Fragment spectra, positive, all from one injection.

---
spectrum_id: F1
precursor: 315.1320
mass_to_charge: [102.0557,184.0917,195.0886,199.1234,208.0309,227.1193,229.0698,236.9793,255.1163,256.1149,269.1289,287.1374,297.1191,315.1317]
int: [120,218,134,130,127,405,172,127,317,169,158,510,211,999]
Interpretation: Likely formula C17H18N2O4 ([M+H]+, ion C17H19N2O4+). Retention time: 5.3 min.

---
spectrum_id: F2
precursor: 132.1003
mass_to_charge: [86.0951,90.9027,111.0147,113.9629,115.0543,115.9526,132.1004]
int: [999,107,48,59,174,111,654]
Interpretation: Likely formula C6H13NO2 ([M+H]+, ion C6H14NO2+). A better scan would help confirm this. Retention time: 4.9 min.
Assigned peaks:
  132.1004 C6H14NO2+ precursor
  86.0951 C5H12N+ (CH2O2 lost)
Structure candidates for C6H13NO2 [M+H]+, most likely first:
  Leucine, CC(C)CC(N)C(=O)O, p=45%
  Isoleucine, CCC(C)C(N)C(=O)O, p=5%
  not listed, p=50%

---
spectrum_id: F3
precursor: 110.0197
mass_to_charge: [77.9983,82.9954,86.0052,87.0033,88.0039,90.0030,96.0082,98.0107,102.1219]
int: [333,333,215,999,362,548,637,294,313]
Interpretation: Probably not a sample metabolite as such: magnesium adduct ion, MgC2H7O2Na+. A better scan would help confirm this. Retention time: 5.4 min.

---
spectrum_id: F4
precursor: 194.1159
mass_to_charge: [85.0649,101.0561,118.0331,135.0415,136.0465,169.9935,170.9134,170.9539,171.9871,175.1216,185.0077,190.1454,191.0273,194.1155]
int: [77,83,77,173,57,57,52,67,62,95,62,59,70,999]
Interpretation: Ion formula probably C11H16NO2+. A better scan would help confirm this. Retention time: 4.4 min.

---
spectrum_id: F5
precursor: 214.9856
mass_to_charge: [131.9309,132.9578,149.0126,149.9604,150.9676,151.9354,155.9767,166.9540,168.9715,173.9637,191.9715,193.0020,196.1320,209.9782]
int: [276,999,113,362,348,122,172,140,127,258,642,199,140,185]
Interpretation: Reads as inorganic or metal-containing ion. Retention time: 4.3 min.

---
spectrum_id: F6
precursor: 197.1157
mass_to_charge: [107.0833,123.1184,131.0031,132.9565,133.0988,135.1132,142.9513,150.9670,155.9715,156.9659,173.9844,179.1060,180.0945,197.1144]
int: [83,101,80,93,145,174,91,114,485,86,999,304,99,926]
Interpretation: The ion is C11H17O3+. A better scan would help confirm this. Much of the strong signal is not assigned to this ion. Retention time: 4.5 min.

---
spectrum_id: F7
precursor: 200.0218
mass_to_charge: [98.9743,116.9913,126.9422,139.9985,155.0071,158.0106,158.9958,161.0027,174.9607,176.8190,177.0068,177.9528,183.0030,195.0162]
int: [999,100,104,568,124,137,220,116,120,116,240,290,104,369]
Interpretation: Probably not a sample metabolite as such: calcium adduct ion, CaC6H10NO4+. A better scan would help confirm this. Retention time: 5.0 min.

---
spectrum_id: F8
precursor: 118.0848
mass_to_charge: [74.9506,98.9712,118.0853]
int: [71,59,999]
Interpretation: Ion formula probably C5H12NO2+. A better scan would help confirm this. Retention time: 4.5 min.

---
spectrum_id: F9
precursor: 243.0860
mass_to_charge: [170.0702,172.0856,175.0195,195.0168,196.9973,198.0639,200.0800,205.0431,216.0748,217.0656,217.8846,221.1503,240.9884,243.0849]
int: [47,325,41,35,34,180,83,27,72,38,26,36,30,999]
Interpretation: [M+H]+ of C12H10N4O2; best candidate, uncertain: lumichrome, Cc1cc2nc3[nH]c(=O)[nH]c(=O)c3nc2cc1C. Retention time: 4.6 min.
Assigned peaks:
  243.0849 C12H11N4O2+ precursor
  216.0748 C11H10N3O2+ (HCN lost)
  200.0800 C11H10N3O+ (HNCO lost)
  198.0639 C11H8N3O+ (CH3NO lost)
  172.0856 C10H10N3+ (C2HNO2 lost)
  170.0702 C10H8N3+ (C2H3NO2 lost)
Structure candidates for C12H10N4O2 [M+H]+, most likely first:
  lumichrome, Cc1cc2nc3[nH]c(=O)[nH]c(=O)c3nc2cc1C, p=56%
  9,10-dimethylbenzo[g]pteridine-2,4-dione, Cc1cccc2nc3c(=O)[nH]c(=O)nc-3n(C)c12, p=5%
  not listed, p=39%

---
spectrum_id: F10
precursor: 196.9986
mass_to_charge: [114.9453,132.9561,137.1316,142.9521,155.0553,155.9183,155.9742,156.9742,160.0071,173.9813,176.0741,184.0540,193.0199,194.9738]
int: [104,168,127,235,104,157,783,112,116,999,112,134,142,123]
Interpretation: Reads as inorganic or metal-containing ion. A better scan would help confirm this. Retention time: 4.9 min.

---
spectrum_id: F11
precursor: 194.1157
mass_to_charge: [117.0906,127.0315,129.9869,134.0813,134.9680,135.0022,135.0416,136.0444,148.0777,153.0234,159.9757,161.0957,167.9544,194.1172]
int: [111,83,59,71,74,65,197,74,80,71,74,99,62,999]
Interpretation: Ion formula probably C11H16NO2+. A better scan would help confirm this. Retention time: 5.3 min.

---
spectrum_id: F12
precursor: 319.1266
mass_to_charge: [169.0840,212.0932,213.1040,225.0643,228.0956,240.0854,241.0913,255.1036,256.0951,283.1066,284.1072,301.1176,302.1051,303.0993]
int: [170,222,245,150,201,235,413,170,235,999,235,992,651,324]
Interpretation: Likely formula C16H18N2O5 ([M+H]+, ion C16H19N2O5+). A better scan would help confirm this. Retention time: 4.6 min.
Assigned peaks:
  301.1176 C16H17N2O4+ (H2O lost)
  283.1066 C16H15N2O3+ (2 H2O lost)
  256.0951 C15H14NO3+ (CH5NO2 lost)
  240.0854 C11H14NO5+ (C5H5N lost)
  225.0643 C13H9N2O2+ (C3H10O3 lost)
  169.0840 C9H13O3+
Structure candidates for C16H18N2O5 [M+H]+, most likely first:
  C=CC1=C(C)C(=O)NC1(O)C=C1NC(=O)C(CCC(=O)O)=C1C, p=17%
  C=CC1=C(C)C(=O)NC1=CC1(O)NC(=O)C(CCC(=O)O)=C1C, p=7%
  C=CC1=C(C)C(O)(C=C2NC(=O)C(CCC(=O)O)=C2C)NC1=O, p=5%
  not listed, p=71%

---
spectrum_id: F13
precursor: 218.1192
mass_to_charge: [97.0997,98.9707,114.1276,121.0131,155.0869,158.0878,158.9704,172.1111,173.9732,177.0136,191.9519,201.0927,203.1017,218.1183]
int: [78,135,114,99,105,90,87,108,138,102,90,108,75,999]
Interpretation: Ion formula probably C10H20NO2S+. A better scan would help confirm this. Retention time: 4.9 min.

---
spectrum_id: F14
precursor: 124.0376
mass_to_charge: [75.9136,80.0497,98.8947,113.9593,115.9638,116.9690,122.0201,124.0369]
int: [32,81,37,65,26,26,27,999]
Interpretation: Likely formula C6H5NO2 ([M+H]+, ion C6H6NO2+). Retention time: 4.7 min.

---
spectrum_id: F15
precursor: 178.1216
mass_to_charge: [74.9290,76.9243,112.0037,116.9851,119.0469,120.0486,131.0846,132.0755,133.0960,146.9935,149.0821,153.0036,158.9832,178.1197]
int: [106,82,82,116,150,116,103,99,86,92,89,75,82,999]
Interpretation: Likely formula C11H15NO ([M+H]+, ion C11H16NO+). Retention time: 4.4 min.

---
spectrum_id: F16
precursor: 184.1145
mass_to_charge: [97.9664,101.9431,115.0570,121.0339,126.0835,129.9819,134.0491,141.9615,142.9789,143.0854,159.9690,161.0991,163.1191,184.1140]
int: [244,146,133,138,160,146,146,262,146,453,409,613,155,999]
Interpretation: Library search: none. Formula: undetermined. Retention time: 5.0 min.

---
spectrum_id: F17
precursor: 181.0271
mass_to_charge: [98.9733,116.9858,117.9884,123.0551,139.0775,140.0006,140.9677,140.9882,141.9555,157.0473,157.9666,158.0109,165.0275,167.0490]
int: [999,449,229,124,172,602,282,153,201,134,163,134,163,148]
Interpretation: Probably not a sample metabolite as such: calcium adduct ion, CaC6H9N2O2+. A better scan would help confirm this. Retention time: 4.5 min.

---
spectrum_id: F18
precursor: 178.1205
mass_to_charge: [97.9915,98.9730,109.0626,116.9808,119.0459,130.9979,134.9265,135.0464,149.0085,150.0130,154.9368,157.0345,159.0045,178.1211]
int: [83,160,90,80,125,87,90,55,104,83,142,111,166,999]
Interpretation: The ion is C11H16NO+. A better scan would help confirm this. Retention time: 5.1 min.

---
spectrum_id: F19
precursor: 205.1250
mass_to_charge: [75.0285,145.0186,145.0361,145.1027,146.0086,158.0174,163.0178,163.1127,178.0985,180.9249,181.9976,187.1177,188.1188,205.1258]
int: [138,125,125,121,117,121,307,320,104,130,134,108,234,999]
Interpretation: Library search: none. Formula: undetermined. Neutral losses: C2H2O to 163.1127, C2H4O2 to 145.1027. Retention time: 5.3 min.

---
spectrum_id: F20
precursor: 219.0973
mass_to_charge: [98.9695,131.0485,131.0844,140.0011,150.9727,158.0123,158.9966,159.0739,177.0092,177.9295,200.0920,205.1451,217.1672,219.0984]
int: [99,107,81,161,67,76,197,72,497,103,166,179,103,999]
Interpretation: Ion formula probably C11H16NaO3+. Another ion of the same compound would help confirm this. Retention time: 4.5 min.

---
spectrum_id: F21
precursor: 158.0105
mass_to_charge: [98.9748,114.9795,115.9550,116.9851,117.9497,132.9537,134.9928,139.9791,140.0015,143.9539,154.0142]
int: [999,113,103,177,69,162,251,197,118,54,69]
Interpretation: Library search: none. Ranked ion formulas (unconfirmed): C5H5ClN3O+ 0.31. Retention time: 4.8 min.

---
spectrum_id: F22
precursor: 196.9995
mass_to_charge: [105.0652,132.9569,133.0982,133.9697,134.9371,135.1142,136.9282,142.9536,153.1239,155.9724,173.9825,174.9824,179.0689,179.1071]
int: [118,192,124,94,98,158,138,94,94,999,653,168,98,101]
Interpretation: Reads as inorganic or metal-containing ion. Retention time: 4.4 min.

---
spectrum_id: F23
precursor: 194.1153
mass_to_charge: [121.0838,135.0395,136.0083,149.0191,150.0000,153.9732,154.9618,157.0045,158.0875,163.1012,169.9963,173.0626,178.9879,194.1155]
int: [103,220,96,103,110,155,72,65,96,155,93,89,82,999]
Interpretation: Ion formula probably C11H16NO2+. A better scan would help confirm this. Retention time: 4.9 min.

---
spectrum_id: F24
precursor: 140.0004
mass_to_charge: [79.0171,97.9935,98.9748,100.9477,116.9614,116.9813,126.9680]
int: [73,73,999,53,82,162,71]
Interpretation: Ion formula probably C2H6NO4S+. This spectrum alone may not be enough to confirm it. Retention time: 4.6 min.
Assigned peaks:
  98.9748 H3O4S+ (C2H3N lost)

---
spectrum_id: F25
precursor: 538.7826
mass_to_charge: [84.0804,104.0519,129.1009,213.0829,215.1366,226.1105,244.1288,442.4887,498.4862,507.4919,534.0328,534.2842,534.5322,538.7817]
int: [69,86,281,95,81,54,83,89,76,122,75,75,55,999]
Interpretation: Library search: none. Formula: undetermined. Retention time: 4.2 min.

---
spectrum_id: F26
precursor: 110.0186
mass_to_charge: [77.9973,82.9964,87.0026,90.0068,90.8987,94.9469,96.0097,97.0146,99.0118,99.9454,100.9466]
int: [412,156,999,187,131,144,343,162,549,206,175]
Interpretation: Probably not a sample metabolite as such: magnesium adduct ion, MgC2H7O2Na+. Retention time: 4.6 min.

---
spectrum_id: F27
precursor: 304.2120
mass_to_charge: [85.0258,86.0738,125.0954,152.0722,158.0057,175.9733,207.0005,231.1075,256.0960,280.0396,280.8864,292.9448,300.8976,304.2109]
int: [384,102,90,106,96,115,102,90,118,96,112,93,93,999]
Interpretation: The ion is C15H30NO5+. A better scan would help confirm this. Retention time: 4.3 min.

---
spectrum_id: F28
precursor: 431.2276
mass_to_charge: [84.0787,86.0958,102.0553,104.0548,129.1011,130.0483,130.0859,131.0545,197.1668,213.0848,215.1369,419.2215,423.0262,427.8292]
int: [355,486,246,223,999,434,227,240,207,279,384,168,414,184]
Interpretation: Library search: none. Formula: undetermined. Retention time: 4.2 min.

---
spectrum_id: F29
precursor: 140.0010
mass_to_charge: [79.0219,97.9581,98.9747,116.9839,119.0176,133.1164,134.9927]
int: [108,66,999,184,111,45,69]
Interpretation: The ion is C2H6NO4S+. A better scan would help confirm this. Retention time: 5.1 min.
Assigned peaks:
  98.9747 H3O4S+ (C2H3N lost)

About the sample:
Source: Mus musculus
Acquired on: maXis
Study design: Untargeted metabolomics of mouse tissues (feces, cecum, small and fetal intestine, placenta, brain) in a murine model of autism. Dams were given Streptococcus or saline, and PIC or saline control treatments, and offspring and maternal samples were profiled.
Dataset: CalTech murine model autism study
Tags: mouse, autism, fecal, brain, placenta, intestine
